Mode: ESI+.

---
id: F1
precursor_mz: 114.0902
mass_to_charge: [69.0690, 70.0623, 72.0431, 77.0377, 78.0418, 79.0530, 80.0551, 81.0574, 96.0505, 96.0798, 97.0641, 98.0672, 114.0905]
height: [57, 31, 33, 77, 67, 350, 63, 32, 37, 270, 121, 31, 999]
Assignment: Losses from the precursor: NH3 to 97.0641, H2O to 96.0798, H2O + NH3 to 79.0530, CH3NO to 69.0690. No confident formula. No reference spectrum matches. RT = 1.2 min

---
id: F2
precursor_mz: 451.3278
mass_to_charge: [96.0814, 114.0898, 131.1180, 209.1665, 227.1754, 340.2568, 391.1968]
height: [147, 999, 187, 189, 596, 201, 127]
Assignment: Low-mass fragments fit 131.1180 C6H15N2O+. Candidate ion formulas, none certain: C24H43N4O4+ 0.11. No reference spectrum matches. RT = 3.2 min

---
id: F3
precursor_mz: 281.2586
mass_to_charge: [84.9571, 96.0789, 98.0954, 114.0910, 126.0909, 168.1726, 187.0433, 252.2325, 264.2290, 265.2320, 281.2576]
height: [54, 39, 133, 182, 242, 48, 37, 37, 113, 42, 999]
ann: [null, null, "C6H12N+ (loss of C11H21NO)", "C6H12NO+ (loss of C11H21N)", "C7H12NO+ (loss of C10H21N)", null, null, "C16H30NO+ (loss of CH3N)", null, null, "C17H33N2O+ precursor"]
Assignment: Ion C17H33N2O+, likely [M+H]+ of C17H32N2O; structure open. RT = 3.7 min

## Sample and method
Source given for the study: Marine Sediment
Mass spectrometer: impact
Study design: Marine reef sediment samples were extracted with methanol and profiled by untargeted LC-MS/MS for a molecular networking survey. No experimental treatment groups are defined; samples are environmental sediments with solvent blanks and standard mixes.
Extract: 50% methanol
Material: marine reef sediment
Method: C18 RP-UHPLC, positive mode, Bruker maXis Impact
Dataset: SEED Sediment Samples Dec 2018
